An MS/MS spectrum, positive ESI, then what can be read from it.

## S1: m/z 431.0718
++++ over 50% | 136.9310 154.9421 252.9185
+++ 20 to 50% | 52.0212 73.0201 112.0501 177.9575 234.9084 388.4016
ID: Reads as inorganic or metal-containing ion. The spectrum may be mixed. It comes off at 13.4 min. Energy setting: 50.

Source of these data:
Species: Homo sapiens (uninfected)
Mass spectrometer: Thermo Orbitrap Exploris 240
Dose: 41 µM
Health: uninfected
Time: 8 h
Material: red blood cells
Sample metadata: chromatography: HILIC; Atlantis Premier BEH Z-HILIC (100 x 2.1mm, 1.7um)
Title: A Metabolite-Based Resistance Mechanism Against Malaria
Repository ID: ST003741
